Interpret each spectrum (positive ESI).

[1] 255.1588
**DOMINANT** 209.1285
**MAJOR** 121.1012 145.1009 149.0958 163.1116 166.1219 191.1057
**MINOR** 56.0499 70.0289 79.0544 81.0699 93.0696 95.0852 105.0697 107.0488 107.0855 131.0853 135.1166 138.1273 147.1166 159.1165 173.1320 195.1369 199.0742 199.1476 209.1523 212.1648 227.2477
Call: Likely formula C14H22O4 ([M+H]+, ion C14H23O4+). Observed at 3.7 min.

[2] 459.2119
**DOMINANT** 98.0599 [C5H8NO+] 115.0865 [C5H11N2O+]
**MAJOR** 72.0810 [C4H10N+] 250.1308 [C13H18N2O3+•] 459.2122 [precursor]
**MINOR** 55.0547 [C4H7+] 70.0653 [C4H8N+] 89.1072 [C4H13N2+] 135.0440 [C8H7O2+] 147.0437 [C9H7O2+] 163.0387 [C9H7O3+] 221.0806 [C12H13O4+] 233.1041 234.1124 [C13H16NO3+] 249.1229 [C13H17N2O3+] 251.1382 [C13H19N2O3+] 442.1842
Call: Best ion formula, uncertain: C24H31N2O7+. Confidence 0.54. Observed at 3.7 min.

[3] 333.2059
**DOMINANT** 241.1951 [C18H25+ (C2H4O4 lost)] 287.2002 [C19H27O2+ (CH2O2 lost)]
**MAJOR** 297.2204 315.2316 333.2053 [precursor]
**MINOR** 81.0700 [C6H9+] 95.0854 [C7H11+] 105.0699 [C8H9+] 107.0855 [C8H11+] 109.1014 [C8H13+] 119.0855 [C9H11+] 121.1010 133.1008 [C10H13+] 135.1166 [C10H15+ (C10H14O4 lost)] 145.1008 [C11H13+ (C9H16O4 lost)] 147.1165 [C11H15+ (C9H14O4 lost)] 157.1011 [C12H13+ (C8H16O4 lost)] 159.1164 [C12H15+ (C8H14O4 lost)] 161.1327 [C12H17+ (C8H12O4 lost)] 173.1321 [C13H17+ (C7H12O4 lost)] 185.1317 [C14H17+ (C6H12O4 lost)] 209.1043 213.1639 [C16H21+ (C4H8O4 lost)] 269.1904 [C19H25O+ (CH2O2 + H2O lost)] 269.2259 279.2116 297.1903 315.1952 [C20H27O3+ (H2O lost)]
Call: Likely formula C20H28O4 ([M+H]+, ion C20H29O4+). Confidence 0.74. Observed at 3.7 min.
Ranked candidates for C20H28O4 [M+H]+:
- Gibberellin A12, C=C1CC23CC1CCC2C1(C)CCCC(C)(C(=O)O)C1C3C(=O)O 0.12
- other 0.88

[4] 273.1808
**DOMINANT** 209.1282 [C11H17N2O2+ (C2H8O2 lost)]
**MAJOR** 227.0842 255.1703 [C13H23N2O3+ (H2O lost)] 255.2097 273.1845
**MINOR** 70.0291 [C3H4NO+] 81.0700 [C6H9+ (C7H16N2O4 lost)] 83.0494 [C5H7O+ (C8H18N2O3 lost)] 95.0855 [C7H11+ (C6H14N2O4 lost)] 105.0699 [C8H9+ (C5H16N2O4 lost)] 121.1007 140.1069 [C8H14NO+ (C5H11NO3 lost)] 145.1005 [C11H13+ (C2H12N2O4 lost)] 147.1171 [C11H15+ (C2H10N2O4 lost)] 149.0961 [C10H13O+ (C3H12N2O3 lost)] 159.1169 [C12H15+ (CH10N2O4 lost)] 161.1321 [C12H17+ (CH8N2O4 lost)] 166.1223 [C10H16NO+ (C3H9NO3 lost)] 167.0523 173.1319 186.1488 [C10H20NO2+ (C3H5NO2 lost)] 212.1644 [C12H22NO2+ (CH3NO2 lost)]
Call: Likely formula C13H24N2O4 ([M+H]+, ion C13H25N2O4+). A better scan would help confirm this. Confidence 0.75. Observed at 3.7 min.

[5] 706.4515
**DOMINANT** 706.4513 [precursor]
**MINOR** 98.0963 [C6H12N+] 398.3414 [C27H44NO+] 560.3950 [C33H54NO6+ (C6H10O4 lost)]
**TRACE** 65.0394 [C5H5+] 128.9511 233.8704 346.7182 439.5152 476.7503 504.4749 531.0791 626.5095
Call: Best ion formula, uncertain: C39H64NO10+. A better scan would help confirm this. Confidence 0.70. Observed at 3.8 min.
Ranked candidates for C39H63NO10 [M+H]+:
- beta-Chaconine, CC1CCC2C(C)C3C(CC4C5CC=C6CC(OC7OC(CO)C(O)C(O)C7OC7OC(C)C(O)C(O)C7O)CCC6(C)C5CCC43C)N2C1 0.30
- beta2-Chaconine, CC1CCC2C(C)C3C(CC4C5CC=C6CC(OC7OC(CO)C(OC8OC(C)C(O)C(O)C8O)C(O)C7O)CCC6(C)C5CCC43C)N2C1 0.05
- other 0.65

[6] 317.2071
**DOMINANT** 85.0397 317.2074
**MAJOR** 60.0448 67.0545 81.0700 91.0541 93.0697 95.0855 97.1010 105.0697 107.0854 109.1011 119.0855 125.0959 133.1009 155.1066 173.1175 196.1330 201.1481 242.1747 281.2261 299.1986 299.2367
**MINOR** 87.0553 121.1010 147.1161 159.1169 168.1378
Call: Neutral losses: C2H5NO2 to 242.1747. Fragments with one fitting formula: 173.1175 C9H17O3+, 168.1378 C10H18NO+, 155.1066 C9H15O2+, 133.1009 C10H13+, 125.0959 C8H13O+, 119.0855 C9H11+, 109.1011 C8H13+, 107.0854 C8H11+, 105.0697 C8H9+, 97.1010 C7H13+, 95.0855 C7H11+, 93.0697 C7H9+, 91.0541 C7H7+, 87.0553 C3H7N2O+, 85.0397 C3H5N2O+, 81.0700 C6H9+, 67.0545 C5H7+, 60.0448 C2H6NO+. No formula scored well. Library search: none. Observed at 3.8 min.

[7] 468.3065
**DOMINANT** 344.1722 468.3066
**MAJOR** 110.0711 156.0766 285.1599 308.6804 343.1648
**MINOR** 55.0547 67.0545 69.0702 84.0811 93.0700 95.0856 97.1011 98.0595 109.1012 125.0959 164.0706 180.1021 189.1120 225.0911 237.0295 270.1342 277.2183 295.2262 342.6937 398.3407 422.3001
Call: The ion is C24H42N3O6+. A better scan would help confirm this. Observed at 3.8 min.

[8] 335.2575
**DOMINANT** 255.2104 [C19H27+ (C2H8O3 lost)] 281.2258 [C21H29+ (3 H2O lost)] 299.2364 [C21H31O+ (2 H2O lost)] 317.2471 [C21H33O2+ (H2O lost)]
**MAJOR** 81.0700 [C6H9+] 95.0853 [C7H11+] 105.0697 [C8H9+] 107.0854 [C8H11+] 109.1009 [C8H13+] 133.1011 [C10H13+] 145.1006 [C11H13+ (C10H22O3 lost)] 147.1167 [C11H15+ (C10H20O3 lost)] 157.1011 [C12H13+ (C9H22O3 lost)] 159.1168 [C12H15+ (C9H20O3 lost)] 161.1325 [C12H17+ (C9H18O3 lost)] 175.1482 [C13H19+ (C8H16O3 lost)] 273.2209 [C19H29O+ (C2H6O2 lost)] 335.2586 [precursor]
**MINOR** 93.0698 [C7H9+] 119.0858 [C9H11+] 121.1012 123.1167 [C9H15+] 131.0855 [C10H11+] 135.1164 [C10H15+] 149.1324 [C11H17+ (C10H18O3 lost)] 173.1327 [C13H17+ (C8H18O3 lost)] 199.1476 213.1635
Call: [M+H]+ of C21H34O3; a weak lead is 11-Keto-pregnanediol, CC(O)C1CCC2C3CCC4CC(O)CCC4(C)C3C(=O)CC12C or something close to it. Class: Steroids and steroid derivatives. Confidence 0.63. Observed at 3.9 min.

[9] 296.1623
**DOMINANT** 124.0756 [C7H10NO+ (C7H17KO2 lost)] 125.0836
**MAJOR** 110.0600 [C6H8NO+ (C8H19KO2 lost)]
**MINOR** 81.0700 [C6H9+] 96.0807 [C6H10N+] 126.0910 [C7H12NO+ (C7H15KO2 lost)] 164.0700 285.1597
Call: Best ion formula, uncertain: C14H27KNO3+. Another ion of the same compound would help confirm this. Confidence 0.52. Observed at 3.9 min.

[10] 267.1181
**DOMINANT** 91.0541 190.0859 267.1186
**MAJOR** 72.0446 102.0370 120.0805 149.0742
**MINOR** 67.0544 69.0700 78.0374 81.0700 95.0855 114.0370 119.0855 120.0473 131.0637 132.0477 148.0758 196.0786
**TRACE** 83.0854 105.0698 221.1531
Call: Fragments with one fitting formula: 119.0855 C9H11+, 95.0855 C7H11+, 81.0700 C6H9+, 72.0446 C3H6NO+, 69.0700 C5H9+, 67.0544 C5H7+. No formula scored well. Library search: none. Observed at 3.9 min.

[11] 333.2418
**DOMINANT** 257.1646
**MAJOR** 95.0854 [C7H11+] 107.0853 [C8H11+] 297.2210 [C21H29O+ (2 H2O lost)] 301.1538 315.2315 [C21H31O2+ (H2O lost)] 333.2433 [precursor]
**MINOR** 81.0700 [C6H9+] 93.0698 [C7H9+] 105.0699 [C8H9+] 109.1011 [C8H13+] 119.0851 [C9H11+] 121.1010 131.0854 [C10H11+] 133.1009 [C10H13+] 145.1012 [C11H13+ (C10H20O3 lost)] 147.1167 [C11H15+ (C10H18O3 lost)] 157.1007 [C12H13+ (C9H20O3 lost)] 159.1165 [C12H15+ (C9H18O3 lost)] 161.1326 [C12H17+ (C9H16O3 lost)] 171.1165 [C13H15+ (C8H18O3 lost)] 175.1481 [C13H19+ (C8H14O3 lost)] 245.1282 253.1949 [C19H25+ (C2H8O3 lost)] 260.1515 269.2259 [C20H29+ (CH2O2 + H2O lost)] 279.2106 [C21H27+ (3 H2O lost)] 302.1623
Call: Likely formula C21H32O3 ([M+H]+, ion C21H33O3+). Confidence 0.76. Observed at 3.9 min.
Ranked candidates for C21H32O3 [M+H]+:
- Alfaxalone, CC(=O)C1CCC2C3CCC4CC(O)CCC4(C)C3C(=O)CC12C 0.27
- 5beta-dihydrodeoxycorticosterone, CC12CCC(=O)CC1CCC1C2CCC2(C)C(C(=O)CO)CCC12 0.09
- C#CC1(O)CCC2C3CCC4CC(O)C(O)CC4(C)C3CCC21C 0.08
- C#CC1(O)CCC2C3C(O)CC4CC(O)CCC4(C)C3CCC21C 0.04
- C#CC1(O)CCC2C3CC(O)C4CC(O)CCC4(C)C3CCC21C (in silico) 0.03
- other 0.49

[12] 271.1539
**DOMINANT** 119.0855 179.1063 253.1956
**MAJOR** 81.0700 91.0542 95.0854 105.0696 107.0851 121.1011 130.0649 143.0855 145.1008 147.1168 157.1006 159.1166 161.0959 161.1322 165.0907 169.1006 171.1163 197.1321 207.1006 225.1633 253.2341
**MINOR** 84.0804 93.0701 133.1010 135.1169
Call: Fragments with one fitting formula: 161.1322 C12H17+, 147.1168 C11H15+, 135.1169 C10H15+, 133.1010 C10H13+, 130.0649 C9H8N+, 119.0855 C9H11+, 107.0851 C8H11+, 105.0696 C8H9+, 95.0854 C7H11+, 93.0701 C7H9+, 91.0542 C7H7+, 84.0804 C5H10N+, 81.0700 C6H9+. No formula scored well. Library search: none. Observed at 3.9 min.

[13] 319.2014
**DOMINANT** 98.0964 [C6H12N+] 109.0647 [C7H9O+] 135.0804 [C9H11O+ (C9H16N2O2 lost)] 146.0961 [C10H12N+ (C8H15NO3 lost)] 220.1333 [C13H18NO2+ (C5H9NO lost)] 273.1845
**MAJOR** 57.0339 [C3H5O+] 69.0702 [C5H9+] 81.0700 [C6H9+] 83.0855 [C6H11+] 93.0698 [C7H9+] 105.0697 [C8H9+] 107.0855 [C8H11+] 117.0699 [C9H9+] 119.0853 [C9H11+] 121.1012 124.0754 [C7H10NO+ (C11H17NO2 lost)] 126.0910 [C7H12NO+ (C11H15NO2 lost)] 131.0854 [C10H11+ (C8H16N2O3 lost)] 145.1014 [C11H13+ (C7H14N2O3 lost)] 149.0958 [C10H13O+ (C8H14N2O2 lost)] 159.0914 [C10H11N2+ (C8H16O3 lost)] 159.1169 [C12H15+ (C6H12N2O3 lost)] 161.0967 [C11H13O+ (C7H14N2O2 lost)] 199.1477 [C15H19+ (C3H8N2O3 lost)] 217.1587 [C15H21O+ (C3H6N2O2 lost)] 245.1274 [C14H17N2O2+ (C4H10O lost)] 255.1754
Call: Best ion formula, uncertain: C18H27N2O3+. Confidence 0.66. Observed at 3.9 min.

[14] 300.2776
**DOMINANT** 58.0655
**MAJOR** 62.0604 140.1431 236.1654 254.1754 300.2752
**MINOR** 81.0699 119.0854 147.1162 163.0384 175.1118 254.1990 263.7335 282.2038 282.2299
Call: Fragments with one fitting formula: 81.0699 C6H9+, 62.0604 C2H8NO+, 58.0655 C3H8N+. No formula scored well. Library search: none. Observed at 4.0 min.

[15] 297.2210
**DOMINANT** 297.2209 [precursor]
**MAJOR** 81.0700 [C6H9+] 107.0491 [C7H7O+ (C14H22 lost)] 133.1012 [C10H13+ (C11H16O lost)] 159.1166 [C12H15+ (C9H14O lost)] 251.1793 [C19H23+ (C2H6O lost)] 279.2096 [C21H27+ (H2O lost)]
**MINOR** 55.0182 [C3H3O+] 83.0856 [C6H11+] 93.0697 [C7H9+] 95.0855 [C7H11+] 105.0696 [C8H9+ (C13H20O lost)] 107.0854 [C8H11+ (C13H18O lost)] 119.0853 [C9H11+ (C12H18O lost)] 121.1008 131.0490 [C9H7O+ (C12H22 lost)] 131.0854 [C10H11+ (C11H18O lost)] 145.1008 [C11H13+ (C10H16O lost)] 147.1167 [C11H15+ (C10H14O lost)] 155.0852 [C12H11+ (C9H18O lost)] 157.1008 [C12H13+ (C9H16O lost)] 171.1167 [C13H15+ (C8H14O lost)] 185.1323 [C14H17+ (C7H12O lost)] 223.1476 [C17H19+ (C4H10O lost)] 261.0909 267.1003 269.1894 [C19H25O+ (C2H4 lost)] 279.1007
Call: Best ion formula, uncertain: C21H29O+. Confidence 0.77. Observed at 4.0 min.

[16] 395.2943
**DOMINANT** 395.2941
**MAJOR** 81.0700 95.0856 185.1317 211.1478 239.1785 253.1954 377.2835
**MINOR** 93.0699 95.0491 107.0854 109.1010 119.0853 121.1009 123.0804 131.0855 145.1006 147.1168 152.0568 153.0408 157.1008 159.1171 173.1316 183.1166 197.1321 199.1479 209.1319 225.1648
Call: Neutral losses: H2O to 377.2835. Fragments with one fitting formula: 159.1171 C12H15+, 157.1008 C12H13+, 147.1168 C11H15+, 145.1006 C11H13+, 131.0855 C10H11+, 123.0804 C8H11O+, 119.0853 C9H11+, 109.1010 C8H13+, 107.0854 C8H11+, 95.0856 C7H11+, 95.0491 C6H7O+, 93.0699 C7H9+, 81.0700 C6H9+. No formula scored well. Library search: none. Observed at 4.0 min.

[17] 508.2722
**DOMINANT** 410.3049 [C27H40NO2+ (H2O4S lost)]
**MAJOR** 508.2719 [precursor]
**MINOR** 428.3151 [C27H42NO3+ (SO3 lost)]
Call: Best ion formula, uncertain: C27H42NO6S+. Class: Steroids and steroid derivatives. Confidence 0.65. Observed at 4.0 min.

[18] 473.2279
**DOMINANT** 98.0599 [C5H8NO+] 115.0865 [C5H11N2O+]
**MAJOR** 473.2275 [precursor]
**MINOR** 55.0547 [C4H7+] 70.0653 [C4H8N+] 72.0810 [C4H10N+] 81.0700 [C6H9+] 86.0963 [C5H12N+] 135.1168 [C10H15+] 147.0437 [C9H7O2+] 177.0545 [C10H9O3+] 189.0543 [C11H9O3+] 221.0809 [C12H13O4+] 248.1291 263.1382 [C14H19N2O3+] 456.2020 [C25H30NO7+ (NH3 lost)]
Call: Best ion formula, uncertain: C25H33N2O7+. Another ion of the same compound would help confirm this. Confidence 0.81. Observed at 4.0 min.

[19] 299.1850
**DOMINANT** 112.1119 147.1167 [C11H15+ (C5H12O5 lost)] 171.1167 [C13H15+ (C3H12O5 lost)] 173.1324 [C13H17+ (C3H10O5 lost)] 189.1271 [C13H17O+ (C3H10O4 lost)] 193.1221 [C12H17O2+ (C4H10O3 lost)] 217.1217 [C14H17O2+ (C2H10O3 lost)] 281.2256
**MAJOR** 61.0400 81.0700 [C6H9+] 93.0699 [C7H9+] 95.0855 [C7H11+] 105.0696 [C8H9+ (C8H18O5 lost)] 107.0854 [C8H11+ (C8H16O5 lost)] 121.1010 123.0804 [C8H11O+ (C8H16O4 lost)] 131.0851 [C10H11+ (C6H16O5 lost)] 133.1010 [C10H13+ (C6H14O5 lost)] 145.1007 [C11H13+ (C5H14O5 lost)] 157.1013 [C12H13+ (C4H14O5 lost)] 159.1167 [C12H15+ (C4H12O5 lost)] 161.1326 [C12H17+ (C4H10O5 lost)] 175.1116 186.1486 199.1111 [C14H15O+ (C2H12O4 lost)] 235.1337 235.1433 253.1947
Call: Likely formula C16H26O5 ([M+H]+, ion C16H27O5+). Confidence 0.84. Observed at 4.1 min.

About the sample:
Source given for the study: environmental samples
Mass spectrometer: Q Exactive
Method: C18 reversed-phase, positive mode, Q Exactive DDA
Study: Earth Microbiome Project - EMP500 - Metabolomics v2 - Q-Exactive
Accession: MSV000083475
